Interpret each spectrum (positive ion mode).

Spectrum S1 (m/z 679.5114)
strong (>30%): 351.2502 [C19H36NaO4+]
medium (5-30%): 350.9871 352.2538
weak (<5%): 67.0405 89.0596 104.1067 184.0732 272.9812 274.9793
Which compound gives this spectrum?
Probably MG 16:1, C19H36O4, as [2M+Na]+. This ion alone may not settle the call. Estimated probability 0.84. Elutes at 1403 s.

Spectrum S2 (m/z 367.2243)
strong (>30%): 59.0499 [C3H7O+]
medium (5-30%): 57.0343 [C3H5O+] 101.0602 [C5H9O2+] 117.0913 [C6H13O2+] 311.1895
weak (<5%): 57.0707 69.0707 71.0863 95.0862 272.8736 293.1798 312.1947 329.2013 340.7986
What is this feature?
Probably MG 16:1, C19H36O4, as [M+K]+. This ion alone may not settle the call. Estimated probability 0.81. Elutes at 1401 s.

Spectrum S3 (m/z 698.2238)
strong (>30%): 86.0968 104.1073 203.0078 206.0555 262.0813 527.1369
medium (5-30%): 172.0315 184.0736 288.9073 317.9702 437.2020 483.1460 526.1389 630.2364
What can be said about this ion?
Low-mass fragments fit 104.1073 C5H14NO+, 86.0968 C5H12N+. Elutes at 1428 s.

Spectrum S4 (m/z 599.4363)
strong (>30%): 59.0500 [C3H7O+]
medium (5-30%): 57.0706 [C4H9+] 71.0862 [C5H11+] 89.0600 [C4H9O2+] 101.0601 [C5H9O2+] 104.1074 117.0915 [C6H13O2+] 133.0862 [C6H13O3+]
weak (<5%): 57.0343 [C3H5O+] 87.0446 115.0753 206.2338 316.7175 515.0497
What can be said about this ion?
Tentatively CC(O)COC(C)COC(C)COC(C)COC(C)COCC(C)OCC(C)OCC(C)OCC(C)OCC(C)O or a related isomer (C30H62O11, [M+H]+). Estimated probability 0.52. Elutes at 1407 s.
Candidates for C30H62O11 [M+H]+, with the chance of each: PPG (10), CC(O)COC(C)COC(C)COC(C)COC(C)COC(C)COC(C)COC(C)COC(C)COC(C)CO: 30%; CC(O)COC(C)COC(C)COC(C)COC(C)COCC(C)OCC(C)OCC(C)OCC(C)OCC(C)O: 13%; other: 57%

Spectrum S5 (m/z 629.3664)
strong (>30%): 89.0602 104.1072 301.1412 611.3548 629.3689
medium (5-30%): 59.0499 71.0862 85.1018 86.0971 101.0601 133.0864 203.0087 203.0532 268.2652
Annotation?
Tentative formulas, best first: C31H53N2O11+ (score 0.10, explains 91%). Low-mass fragments fit 133.0864 C6H13O3+, 104.1072 C5H14NO+, 101.0601 C5H9O2+, 89.0602 C4H9O2+, 86.0971 C5H12N+, 85.1018 C6H13+, 71.0862 C5H11+, 59.0499 C3H7O+. Elutes at 1414 s.

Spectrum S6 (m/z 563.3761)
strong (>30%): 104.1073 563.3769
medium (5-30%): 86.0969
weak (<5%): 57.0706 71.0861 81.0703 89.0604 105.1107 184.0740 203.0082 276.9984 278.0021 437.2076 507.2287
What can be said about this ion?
Low-mass fragments fit 104.1073 C5H14NO+, 86.0969 C5H12N+, 57.0706 C4H9+. Elutes at 1424 s.

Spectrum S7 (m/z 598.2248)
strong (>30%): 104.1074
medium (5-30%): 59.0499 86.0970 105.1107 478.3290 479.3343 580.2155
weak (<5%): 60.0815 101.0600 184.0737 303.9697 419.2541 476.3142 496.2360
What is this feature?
Tentative formulas, best first: C29H37NNaO11+ (score 0.56, explains 73%). The first would be C29H37NO11 as [M+Na]+. Under C29H37NNaO11+: fragment formulas: 580.2155 C29H35NNaO10+, 104.1074 C5H14NO+, 86.0970 C5H12N+, 59.0499 C3H7O+. Elutes at 1424 s.

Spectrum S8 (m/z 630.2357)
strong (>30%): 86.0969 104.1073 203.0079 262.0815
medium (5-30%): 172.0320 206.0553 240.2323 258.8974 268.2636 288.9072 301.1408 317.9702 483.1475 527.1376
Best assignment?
Low-mass fragments fit 104.1073 C5H14NO+, 86.0969 C5H12N+. Elutes at 1422 s.

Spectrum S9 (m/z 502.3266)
strong (>30%): 104.1074 [C5H14NO+] 443.2534 [C21H41NaO6P+ loss of C3H9N]
medium (5-30%): 86.0969 [C5H12N+] 444.2564
weak (<5%): 59.0499 146.9817 [C2H5NaO4P+] 167.0556 184.0737 299.0616 315.1294 338.8003 340.7982 399.2271 403.2305
Best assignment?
Likely formula C24H50NO6P ([M+Na]+, ion C24H50NNaO6P+). Estimated probability 0.98. Elutes at 1395 s.

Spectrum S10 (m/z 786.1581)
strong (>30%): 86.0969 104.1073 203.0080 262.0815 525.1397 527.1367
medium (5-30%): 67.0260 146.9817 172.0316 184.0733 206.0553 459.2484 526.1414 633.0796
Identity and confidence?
Low-mass fragments fit 104.1073 C5H14NO+, 86.0969 C5H12N+. Elutes at 1420 s.

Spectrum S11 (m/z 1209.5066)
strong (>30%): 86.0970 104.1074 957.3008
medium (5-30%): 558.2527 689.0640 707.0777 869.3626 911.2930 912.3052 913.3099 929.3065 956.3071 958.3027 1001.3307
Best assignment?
Low-mass fragments fit 104.1074 C5H14NO+, 86.0970 C5H12N+. Elutes at 1423 s.

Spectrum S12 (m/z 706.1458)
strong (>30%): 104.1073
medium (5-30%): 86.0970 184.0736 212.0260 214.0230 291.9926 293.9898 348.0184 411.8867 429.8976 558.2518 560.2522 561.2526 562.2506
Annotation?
Low-mass fragments fit 104.1073 C5H14NO+, 86.0970 C5H12N+. Elutes at 1425 s.

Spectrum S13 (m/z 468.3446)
strong (>30%): 104.1073 [C5H14NO+]
medium (5-30%): 86.0969 [C5H12N+] 89.0602 101.0601 [C5H9O2+] 133.0860 184.0732 [C5H15NO4P+] 212.0259
weak (<5%): 57.0706 59.0499 [C3H7O+] 60.0815 71.0861 85.1017 105.1106 124.9999
Best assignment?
Probably LPC O-15:0, C23H50NO6P, as [M+H]+. Estimated probability 0.86. Elutes at 1422 s.

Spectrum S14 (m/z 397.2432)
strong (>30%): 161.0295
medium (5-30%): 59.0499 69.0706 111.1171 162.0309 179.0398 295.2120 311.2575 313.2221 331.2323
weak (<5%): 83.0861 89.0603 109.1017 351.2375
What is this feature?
Low-mass fragments fit 111.1171 C8H15+, 69.0706 C5H9+, 59.0499 C3H7O+. Elutes at 1403 s.

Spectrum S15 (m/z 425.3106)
strong (>30%): 59.0499 [C3H7O+] 285.2430
medium (5-30%): 57.0342 [C3H5O+] 57.0706 [C4H9+] 89.0602 [C4H9O2+] 95.0859 [C7H11+] 101.0600 [C5H9O2+] 117.0912 [C6H13O2+] 184.0727 243.1741 261.1844 273.1855 315.2322 365.1917
What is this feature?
Likely PPG (7), CC(O)COC(C)COC(C)COC(C)COC(C)COC(C)COC(C)CO or a close isomer (C21H44O8, [M+H]+). Estimated probability 0.90. Elutes at 1391 s.
Candidates for C21H44O8 [M+H]+, with the chance of each: PPG (7), CC(O)COC(C)COC(C)COC(C)COC(C)COC(C)COC(C)CO: 31%; CC(O)COCC(C)OCC(C)OCC(C)OCC(C)OCC(C)OCC(C)O: 6%; other: 63%

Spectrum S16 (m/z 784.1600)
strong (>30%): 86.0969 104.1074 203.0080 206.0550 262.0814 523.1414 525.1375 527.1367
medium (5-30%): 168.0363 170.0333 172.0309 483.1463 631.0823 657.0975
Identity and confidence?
Low-mass fragments fit 104.1074 C5H14NO+, 86.0969 C5H12N+. Elutes at 1427 s.

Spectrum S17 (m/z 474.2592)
strong (>30%): 311.2581 [C19H35O3+] 431.2172 [C19H37NaO7P+ loss of C2H5N]
medium (5-30%): 59.0486 [C3H7O+] 104.1056 120.9645 164.0083 [C2H8NNaO4P+] 195.0033 [C3H9NaO6P+] 413.2065 [C19H35NaO6P+ loss of C2H7NO] 432.2216
weak (<5%): 59.0520 66.9289 145.9979 [C2H6NNaO3P+] 312.2622 351.2495
Identity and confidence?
A weak lead: LPE 16:1, C21H42NO7P, [M+Na]+. Estimated probability 0.52. Elutes at 1424 s.

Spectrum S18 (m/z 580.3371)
strong (>30%): 104.1074 [C5H14NO+] 146.9816 [C2H5NaO4P+]
medium (5-30%): 86.0970 [C5H12N+] 184.0732 375.2885 [C22H40NaO3+] 397.2720 500.2816 501.3739 521.2642 [C26H43NaO7P+ loss of C3H9N]
weak (<5%): 83.0862 185.0772 217.1949 326.0095 522.2707
What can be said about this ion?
A weak lead: LPC 21:4, C29H52NO7P, [M+Na]+. Estimated probability 0.61. Elutes at 1408 s.

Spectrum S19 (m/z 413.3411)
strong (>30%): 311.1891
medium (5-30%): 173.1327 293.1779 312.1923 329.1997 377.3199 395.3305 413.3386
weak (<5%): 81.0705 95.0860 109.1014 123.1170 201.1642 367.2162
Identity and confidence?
Tentative composition C28H45O2+. Much of the strong signal is not assigned to this ion. Elutes at 1391 s.

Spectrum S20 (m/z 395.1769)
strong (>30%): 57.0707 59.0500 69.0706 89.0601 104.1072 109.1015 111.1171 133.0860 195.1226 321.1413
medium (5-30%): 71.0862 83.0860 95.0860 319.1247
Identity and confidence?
Tentative formulas, best first: C14H27N4O9+ (score 0.36, explains 92%). Low-mass fragments fit 133.0860 C6H13O3+, 111.1171 C8H15+, 109.1015 C8H13+, 104.1072 C5H14NO+, 95.0860 C7H11+, 89.0601 C4H9O2+, 83.0860 C6H11+, 71.0862 C5H11+, 69.0706 C5H9+, 59.0500 C3H7O+, 57.0707 C4H9+. Elutes at 1429 s.

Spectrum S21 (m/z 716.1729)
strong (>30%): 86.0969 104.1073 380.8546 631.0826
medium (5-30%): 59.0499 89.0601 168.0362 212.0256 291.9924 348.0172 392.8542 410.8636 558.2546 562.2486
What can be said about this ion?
Low-mass fragments fit 104.1073 C5H14NO+, 89.0601 C4H9O2+, 86.0969 C5H12N+, 59.0499 C3H7O+. Elutes at 1424 s.

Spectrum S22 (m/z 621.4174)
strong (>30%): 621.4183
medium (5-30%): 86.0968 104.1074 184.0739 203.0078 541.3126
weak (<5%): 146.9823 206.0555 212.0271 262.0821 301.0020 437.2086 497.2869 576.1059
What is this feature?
Low-mass fragments fit 104.1074 C5H14NO+, 86.0968 C5H12N+. Elutes at 1434 s.

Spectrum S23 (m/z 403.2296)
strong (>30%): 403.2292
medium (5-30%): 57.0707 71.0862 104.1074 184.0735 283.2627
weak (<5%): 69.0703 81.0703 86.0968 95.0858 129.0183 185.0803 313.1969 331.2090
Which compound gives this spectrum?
Low-mass fragments fit 104.1074 C5H14NO+, 95.0858 C7H11+, 86.0968 C5H12N+, 81.0703 C6H9+, 71.0862 C5H11+, 69.0703 C5H9+. Elutes at 1427 s.

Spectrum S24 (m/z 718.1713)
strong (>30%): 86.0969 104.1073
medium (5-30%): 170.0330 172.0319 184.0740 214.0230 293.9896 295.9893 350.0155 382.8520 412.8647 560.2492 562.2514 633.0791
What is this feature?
Low-mass fragments fit 104.1073 C5H14NO+, 86.0969 C5H12N+. Elutes at 1423 s.

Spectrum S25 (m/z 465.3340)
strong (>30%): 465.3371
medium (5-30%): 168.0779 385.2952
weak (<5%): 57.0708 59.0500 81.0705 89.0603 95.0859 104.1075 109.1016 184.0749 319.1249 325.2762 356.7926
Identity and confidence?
Low-mass fragments fit 109.1016 C8H13+, 104.1075 C5H14NO+, 95.0859 C7H11+, 89.0603 C4H9O2+, 81.0705 C6H9+, 59.0500 C3H7O+. Elutes at 1406 s.

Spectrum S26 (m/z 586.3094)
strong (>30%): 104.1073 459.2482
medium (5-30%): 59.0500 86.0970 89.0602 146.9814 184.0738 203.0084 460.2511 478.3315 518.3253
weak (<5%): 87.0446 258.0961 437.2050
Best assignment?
Low-mass fragments fit 104.1073 C5H14NO+, 89.0602 C4H9O2+, 86.0970 C5H12N+. Elutes at 1422 s.

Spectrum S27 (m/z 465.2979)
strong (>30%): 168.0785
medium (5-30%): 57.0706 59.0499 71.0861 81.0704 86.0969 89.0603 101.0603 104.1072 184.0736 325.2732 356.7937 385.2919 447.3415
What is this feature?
Low-mass fragments fit 104.1072 C5H14NO+, 101.0603 C5H9O2+, 89.0603 C4H9O2+, 86.0969 C5H12N+, 81.0704 C6H9+, 71.0861 C5H11+, 59.0499 C3H7O+, 57.0706 C4H9+. Elutes at 1414 s.

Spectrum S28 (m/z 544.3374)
strong (>30%): 146.9817 [C2H5NaO4P+] 339.2892
medium (5-30%): 86.0969 [C5H12N+] 104.1073 [C5H14NO+] 485.2637 [C23H43NaO7P+ loss of C3H9N]
weak (<5%): 69.0704 81.0704 95.0861 97.1014 184.0733 340.2925 361.2716 486.2672 544.3369 [C26H52NNaO7P+ (precursor)]
Annotation?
Probably LPC 18:1, C26H52NO7P, as [M+Na]+. Estimated probability 0.90. Elutes at 1431 s.

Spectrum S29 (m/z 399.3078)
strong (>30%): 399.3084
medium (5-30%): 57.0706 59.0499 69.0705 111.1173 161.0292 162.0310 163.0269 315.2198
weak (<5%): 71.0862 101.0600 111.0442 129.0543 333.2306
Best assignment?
Tentative composition C21H44NaO5+. This ion alone may not settle the call. Elutes at 1402 s.

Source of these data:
Source: Bathymodiolus azoricus
Acquired on: Q Exactive
Preparation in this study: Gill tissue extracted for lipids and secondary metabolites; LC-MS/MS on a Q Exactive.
Material: gill tissue
Title: Bathymodiolus comp
